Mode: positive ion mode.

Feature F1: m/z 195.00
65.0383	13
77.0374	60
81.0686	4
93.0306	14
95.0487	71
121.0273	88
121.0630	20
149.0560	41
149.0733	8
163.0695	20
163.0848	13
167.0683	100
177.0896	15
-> Unknown. Observed at 867 s.

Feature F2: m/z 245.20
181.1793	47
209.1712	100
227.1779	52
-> Reads as inorganic or metal-containing ion. A better scan would help confirm this. Estimated probability 0.78. Observed at 867 s.

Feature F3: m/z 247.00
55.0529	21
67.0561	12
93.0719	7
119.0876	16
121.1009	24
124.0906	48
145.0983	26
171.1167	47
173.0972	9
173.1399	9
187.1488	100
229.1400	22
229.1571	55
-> Reads as inorganic or metal-containing ion. A better scan would help confirm this. Estimated probability 0.78. Observed at 867 s.

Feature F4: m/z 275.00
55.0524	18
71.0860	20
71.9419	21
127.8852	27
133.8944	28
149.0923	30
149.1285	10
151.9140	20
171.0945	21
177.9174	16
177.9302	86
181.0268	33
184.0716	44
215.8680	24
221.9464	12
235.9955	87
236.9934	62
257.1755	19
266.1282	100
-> Reads as inorganic or metal-containing ion. A better scan would help confirm this. Estimated probability 0.78. Observed at 867 s.

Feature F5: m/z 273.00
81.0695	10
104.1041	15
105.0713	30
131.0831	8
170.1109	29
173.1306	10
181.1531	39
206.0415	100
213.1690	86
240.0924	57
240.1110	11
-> Reads as inorganic or metal-containing ion. A better scan would help confirm this. Estimated probability 0.78. Observed at 868 s.

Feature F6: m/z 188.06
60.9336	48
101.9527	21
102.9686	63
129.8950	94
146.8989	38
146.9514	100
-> Reads as inorganic or metal-containing ion. A better scan would help confirm this. Estimated probability 0.78. Observed at 868 s.

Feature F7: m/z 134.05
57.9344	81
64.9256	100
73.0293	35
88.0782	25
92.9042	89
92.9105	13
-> Reads as inorganic or metal-containing ion. A better scan would help confirm this. Estimated probability 0.78. Observed at 868 s.

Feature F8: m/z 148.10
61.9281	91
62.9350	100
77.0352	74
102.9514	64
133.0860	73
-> Reads as inorganic or metal-containing ion. A better scan would help confirm this. Estimated probability 0.78. Observed at 868 s.

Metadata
Source: Mus musculus
Mass spectrometer: ABI Sciex 5600 TripleTOF
Preparation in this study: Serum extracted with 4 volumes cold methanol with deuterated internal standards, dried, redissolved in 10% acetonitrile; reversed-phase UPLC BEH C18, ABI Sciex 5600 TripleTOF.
Material: serum
Treatment: none (chow diet)
Genotype: Ahr heterozygous (Ahr+/-)
Title: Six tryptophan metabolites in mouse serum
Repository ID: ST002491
